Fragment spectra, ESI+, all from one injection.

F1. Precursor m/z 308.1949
308.1926 25
266.1897 13
264.2059 29 C15H26N3O+
263.1929 6
222.1649 6
221.1623 42
220.1767 7
205.1675 13
150.1122 7 C6H16NO3+
137.1077 100 C8H13N2+
Interpretation: C16H26N3O3+; most likely C16H25N3O3 as [M+H]+. No structure assigned. A better scan would help confirm this. Estimated probability 0.75. RT = 2.4 min

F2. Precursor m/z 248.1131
248.1095 14
230.1025 44 C11H12N5O+
218.0976 15
217.0934 46
216.0836 36
215.0793 76
214.0712 89 C10H8N5O+
203.0765 20
202.0706 100 C9H8N5O+
174.0759 9 C8H8N5+
Interpretation: Best ion formula, uncertain: C11H14N5O2+. Estimated probability 0.57. RT = 2.5 min.
Candidates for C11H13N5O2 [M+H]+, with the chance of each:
CC(CO)c1cn2c3nc[nH]c3c(=O)n(C)c2n1 (in silico), p=0.15
other, p=0.85

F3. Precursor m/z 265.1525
204.0983 11
185.0783 8
158.0837 9
134.0667 8
121.0861 8
120.0811 100 C8H10N+
110.0749 17
109.0635 9 C7H9O+
103.0544 63 C8H7+
103.0377 9 C4H7O3+
Interpretation: [M+H]+ of C14H20N2O3; a weak lead is Phenylalanylvaline, CC(C)C(NC(=O)C(N)Cc1ccccc1)C(=O)O or something close to it. Likely class: Carboxylic acids and derivatives. Estimated probability 0.60. RT = 2.7 min.
Candidates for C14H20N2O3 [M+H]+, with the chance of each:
Phenylalanylvaline, CC(C)C(NC(=O)C(N)Cc1ccccc1)C(=O)O, p=0.60
other, p=0.40

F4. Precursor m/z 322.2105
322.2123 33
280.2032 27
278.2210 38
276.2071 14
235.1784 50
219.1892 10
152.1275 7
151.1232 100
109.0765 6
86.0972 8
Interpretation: Ranked ion formulas (unconfirmed): C17H28N3O3+, score 0.85. If right, neutral C17H27N3O3, [M+H]+. Assuming C17H28N3O3+: peaks explained: 278.2210 C16H28N3O+, 276.2071 C16H26N3O+, 235.1784 C14H23N2O+, 151.1232 C9H15N2+, 109.0765 C6H9N2+, 86.0972 C5H12N+. Precursor loses C2H2O to 280.2032, CO2 to 278.2210, CH2O2 to 276.2071. RT = 2.8 min

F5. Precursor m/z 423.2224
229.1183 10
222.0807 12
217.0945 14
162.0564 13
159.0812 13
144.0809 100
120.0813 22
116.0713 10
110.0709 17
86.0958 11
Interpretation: By mass alone: 144.0809 C10H10N+, 120.0813 C8H10N+, 116.0713 C5H10NO2+, 86.0958 C5H12N+. RT = 2.9 min

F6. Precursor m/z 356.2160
356.2169 100 C17H30N3O5+ precursor
310.2075 44
200.1315 13
157.0819 13
156.0778 51
140.0732 16
136.0737 20
116.0716 11 C5H10NO2+
110.0726 37
84.0455 25 C4H6NO+
Interpretation: Best ion formula, uncertain: C17H30N3O5+. A better scan would help confirm this. Estimated probability 0.79. RT = 2.9 min.
Candidates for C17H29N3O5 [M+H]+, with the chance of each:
N(alpha)-acetyl-N(tele)-(1,4-dihydroxynonan-3-yl)-histidine, CCCCCC(O)C(CCO)n1cnc(CC(NC(C)=O)C(=O)O)c1, p=0.08
COC(CCCCCCCC(=O)NC(Cc1cnc[nH]1)C(=O)O)OC (in silico), p=0.04
other, p=0.88

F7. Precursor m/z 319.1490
302.1221 46 C14H16N5O3+
284.1151 36 C14H14N5O2+
278.1304 26
277.1278 91 C13H17N4O3+
259.1172 60 C13H15N4O2+
233.1387 31 C12H17N4O+
231.0754 100 C12H11N2O3+
187.0870 24 C11H11N2O+
151.0603 38 C6H7N4O+
150.0543 35 C8H8NO2+
Interpretation: C14H19N6O3+; most likely C14H18N6O3 as [M+H]+. No structure assigned. A better scan would help confirm this. Estimated probability 0.72. RT = 2.9 min

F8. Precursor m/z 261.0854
215.1158 14
188.0695 22 C11H10NO2+
170.0604 100 C11H8NO+
143.0681 14
142.0642 56 C10H8N+
140.0501 22 C10H6N+
120.0799 56 C8H10N+
115.0540 32 C9H7+
110.0713 14
103.0541 33 C8H7+
Interpretation: Best ion formula, uncertain: C13H13N2O4+. Estimated probability 0.53. RT = 2.9 min.
Candidates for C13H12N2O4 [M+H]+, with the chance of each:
O=C(O)C1Cc2c([nH]c3ccccc23)C(C(=O)O)N1, p=0.22
other, p=0.78

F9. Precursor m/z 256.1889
256.1878 43 C14H26NO3+ precursor
238.1786 92 C14H24NO2+
221.1707 17
220.1674 100 C14H22NO+
122.0962 23 C8H12N+
120.0801 19 C8H10N+
109.0887 16
108.0840 24
94.0656 35 C6H8N+
93.0678 15
Interpretation: C14H26NO3+; most likely C14H25NO3 as [M+H]+. No structure assigned. Estimated probability 0.87. RT = 3.0 min

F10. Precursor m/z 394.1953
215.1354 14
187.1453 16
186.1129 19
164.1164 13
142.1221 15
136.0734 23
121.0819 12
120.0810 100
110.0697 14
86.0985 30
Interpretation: By mass alone: 120.0810 C8H10N+. RT = 3.0 min

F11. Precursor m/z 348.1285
348.1256 27
330.1158 21
248.1395 7 C13H18N3O2+
244.1096 21 C13H14N3O2+
216.1140 7 C12H14N3O+
137.0481 9
133.0511 12 C6H5N4+
132.0441 100 C8H6NO+
105.0587 20
104.0511 7
Interpretation: Best ion formula, uncertain: C15H18N5O5+. This ion alone may not settle the call. Estimated probability 0.73. RT = 3.0 min

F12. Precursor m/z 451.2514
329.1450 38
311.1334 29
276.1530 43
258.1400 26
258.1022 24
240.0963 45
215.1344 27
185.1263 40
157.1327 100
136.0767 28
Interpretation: Not annotated. RT = 3.0 min

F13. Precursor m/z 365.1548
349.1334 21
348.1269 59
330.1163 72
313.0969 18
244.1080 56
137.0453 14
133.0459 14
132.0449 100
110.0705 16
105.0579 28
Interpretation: No annotation. RT = 3.0 min

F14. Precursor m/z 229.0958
184.0937 16
183.0908 100 C12H11N2+
182.0829 11
168.0668 12
143.0724 6
142.0659 12 C10H8N+
140.0502 5 C10H6N+
130.0675 4
116.0592 4
115.0555 42 C9H7+
Interpretation: C13H13N2O2+; most likely C13H12N2O2 as [M+H]+. No structure assigned. Estimated probability 0.90. RT = 3.1 min.
Candidates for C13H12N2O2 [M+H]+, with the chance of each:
CC1=NC(C(=O)O)Cc2c1[nH]c1ccccc21, p=0.36
CC1=NCC(C(=O)O)c2c1[nH]c1ccccc21, p=0.04
other, p=0.60

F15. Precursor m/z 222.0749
176.9800 7
158.0615 7
132.0434 33 C8H6NO+
131.0651 11
130.0641 100 C9H8N+
129.0726 9
114.9487 6
110.0628 14
103.0557 14
94.0676 11
Interpretation: Best ion formula, uncertain: C11H12NO4+. Estimated probability 0.61. RT = 3.1 min

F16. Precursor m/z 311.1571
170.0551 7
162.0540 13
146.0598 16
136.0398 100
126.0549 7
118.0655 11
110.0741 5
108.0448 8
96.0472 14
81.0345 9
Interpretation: By mass alone: 118.0655 C8H8N+, 81.0345 C5H5O+. RT = 3.1 min

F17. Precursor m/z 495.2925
495.2940 100 C28H39N4O4+ precursor
493.2823 17
478.2705 21 C28H36N3O4+
466.2739 36 C27H36N3O4+
452.2573 20 C26H34N3O4+
421.2069 31
236.1036 18 C11H14N3O3+
155.1181 23 C8H15N2O+
110.0711 20 C5H8N3+
100.0779 14
Interpretation: C28H39N4O4+; most likely C28H38N4O4 as [M+H]+. No structure assigned. A better scan would help confirm this. Estimated probability 0.88. RT = 3.1 min.
Candidates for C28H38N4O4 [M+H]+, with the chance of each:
O=C1CC2NCCCNCCCCN(CCCN1)C(=O)CCc1ccc(O)c(c1)Oc1ccc2cc1 (in silico), p=0.11
O=C1CC2NCCCNCCCCN(CCCN1)C(=O)C(Cc1ccc(O)cc1)c1cc2ccc1O (in silico), p=0.03
other, p=0.86

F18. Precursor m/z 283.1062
170.0535 22
147.0628 11
146.0608 98 C9H8NO+
144.0827 53
144.0425 19
143.0728 30
142.0626 12
118.0662 100 C8H8N+
117.0682 14
115.0540 30 C9H7+
Interpretation: C16H15N2O3+; most likely C16H14N2O3 as [M+H]+. No structure assigned. A better scan would help confirm this. Estimated probability 0.75. RT = 3.1 min

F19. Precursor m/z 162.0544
162.0556 6 C9H8NO2+ precursor
154.0403 6
144.0446 27 C9H6NO+
126.0341 8
117.0546 16
116.0497 100 C8H6N+
100.0194 9
99.0227 9
90.0419 8
89.0399 84 C7H5+
Interpretation: C9H8NO2+; most likely C9H7NO2 as [M+H]+. No structure assigned. A better scan would help confirm this. Estimated probability 0.90. RT = 3.2 min.
Candidates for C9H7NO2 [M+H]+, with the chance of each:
2,8-Quinolinediol, O=c1ccc2cccc(O)c2[nH]1, p=0.23
quinoline-2,6-diol, Oc1ccc2nc(O)ccc2c1, p=0.05
5-hydroxy-1H-quinolin-2-one, O=c1ccc2c(O)cccc2[nH]1, p=0.03
other, p=0.69

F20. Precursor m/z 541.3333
541.3368 40 C30H45N4O5+ precursor
377.2491 22 C26H33O2+
248.1247 33 C9H18N3O5+
206.1206 13
192.0693 21
191.0676 100 C6H11N2O5+
146.0591 21 C9H8NO+
129.1389 15 C7H17N2+
120.0807 14 C8H10N+
116.0723 13
Interpretation: Best ion formula, uncertain: C30H45N4O5+. A better scan would help confirm this. Estimated probability 0.65. RT = 3.2 min

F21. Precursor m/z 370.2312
370.2274 15
324.2296 12 C17H30N3O3+
158.0568 4 C5H8N3O3+
156.0760 5 C6H10N3O2+
138.0956 5
137.0634 5
123.0440 5 C7H7O2+
111.0731 5
111.0574 5
110.0712 100 C5H8N3+
Interpretation: Best ion formula, uncertain: C18H32N3O5+. A better scan would help confirm this. Estimated probability 0.85. RT = 3.2 min

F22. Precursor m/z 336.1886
176.0804 25
175.0751 100 C11H11O2+
163.0738 27
162.0509 16 C4H8N3O4+
157.0664 13
149.0602 27 C9H9O2+
137.0598 26 C8H9O2+
135.0809 17 C9H11O+
124.0478 17
123.0461 59
Interpretation: Composition C17H26N3O4+; not identified further. A better scan would help confirm this. Estimated probability 0.90. RT = 3.2 min.
Candidates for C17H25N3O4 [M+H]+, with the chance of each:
Gly-Leu-Phe, CC(C)CC(NC(=O)CN)C(=O)NC(Cc1ccccc1)C(=O)O, p=0.17
Leu-Gly-Phe, CC(C)CC(N)C(=O)NCC(=O)NC(Cc1ccccc1)C(=O)O, p=0.11
Phe-Gly-Leu, CC(C)CC(NC(=O)CNC(=O)C(N)Cc1ccccc1)C(=O)O, p=0.04
Phe-Gly-Ile, CCC(C)C(NC(=O)CNC(=O)C(N)Cc1ccccc1)C(=O)O, p=0.03
other, p=0.65

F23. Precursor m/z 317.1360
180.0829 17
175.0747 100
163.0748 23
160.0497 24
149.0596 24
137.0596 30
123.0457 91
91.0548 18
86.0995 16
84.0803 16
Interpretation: By mass alone: 91.0548 C7H7+, 84.0803 C5H10N+. RT = 3.3 min

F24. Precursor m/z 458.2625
458.2665 23 C25H36N3O5+ precursor
323.0883 14
222.1111 56 C12H16NO3+
221.1272 21 C12H17N2O2+
207.1205 21
206.1171 100 C12H16NO2+
201.0528 18
136.0742 16 C8H10NO+
123.0422 21
107.0483 13 C7H7O+
Interpretation: C25H36N3O5+; most likely C25H35N3O5 as [M+H]+. No structure assigned. Likely class: Phenols. Estimated probability 0.88. RT = 3.3 min

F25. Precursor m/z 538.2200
458.2607 79 C25H36N3O5+
310.2093 49
302.0641 29
294.2148 54
292.1978 28
277.1879 57
223.1182 21 C9H19O6+
222.1107 100 C12H16NO3+
206.1155 80
136.0742 25 C8H10NO+
Interpretation: C25H36N3O8S+; most likely C25H35N3O8S as [M+H]+. No structure assigned. Estimated probability 0.81. RT = 3.3 min

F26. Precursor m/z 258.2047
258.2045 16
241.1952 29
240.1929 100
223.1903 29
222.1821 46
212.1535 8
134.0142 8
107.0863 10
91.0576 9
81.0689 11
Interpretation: Best ion formula, uncertain: C14H28NO3+. RT = 3.3 min

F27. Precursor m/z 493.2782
493.2757 48 C28H37N4O4+ precursor
464.2512 23 C27H34N3O4+
279.1369 19 C19H19O2+
265.0836 100
251.0706 20 C16H11O3+
229.2009 39 C11H25N4O+
199.1758 19
155.1176 41 C8H15N2O+
86.0966 20 C5H12N+
84.0809 16 C5H10N+
Interpretation: C28H37N4O4+; most likely C28H36N4O4 as [M+H]+. No structure assigned. A better scan would help confirm this. Estimated probability 0.87. RT = 3.3 min.
Candidates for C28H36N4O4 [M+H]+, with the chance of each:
O=C1C2c3cc(ccc3OC2c2ccc(O)cc2)C2CC(O)=NCCCN1CCCCNCCCN2, p=0.22
O=C1CC2NCCCNCCCCN(CCCN1)C(=O)C=Cc1ccc(O)c(c1)Oc1ccc2cc1, p=0.12
O=C1CC2NCCCNCCCCN(CCCN1)C(=O)C1c3c(cccc32)OC1c1ccc(O)cc1, p=0.12
other, p=0.54

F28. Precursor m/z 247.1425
155.1189 44 C8H15N2O+
147.1185 17
146.0351 22
145.0280 37 C9H5O2+
135.1176 100 C10H15+
133.1017 23 C10H13+
119.0502 21 C8H7O+
117.0325 16 C8H5O+
112.1130 38 C7H14N+
91.0546 16 C7H7+
Interpretation: Best ion formula, uncertain: C14H19N2O2+. A better scan would help confirm this. Estimated probability 0.80. RT = 3.3 min

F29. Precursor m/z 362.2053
247.1438 30 C14H19N2O2+
217.1310 14
202.1199 17
201.1371 32 C13H17N2+
131.0490 12 C9H7O+
130.0622 10
120.0821 100 C8H10N+
116.0738 14
103.0555 17 C8H7+
100.0773 14
Interpretation: Best ion formula, uncertain: C19H28N3O4+. Estimated probability 0.55. RT = 3.3 min

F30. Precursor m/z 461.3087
241.0693 7 C11H13O6+
234.1406 9
213.1445 9
206.1177 10
195.1389 20 C12H19O2+
136.1212 11
136.0746 7
135.1174 100 C10H15+
133.1001 10 C10H13+
107.0485 7 C7H7O+
Interpretation: Best ion formula, uncertain: C24H45O8+. This ion alone may not settle the call. Estimated probability 0.83. RT = 3.3 min

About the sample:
Organism: Mus musculus
Acquired on: maXis 4G
Material: feces
Treatment: glycocholic acid gavage
Extract: methanol-water (7:3)
Dataset: Bile acids gavage experiment
MassIVE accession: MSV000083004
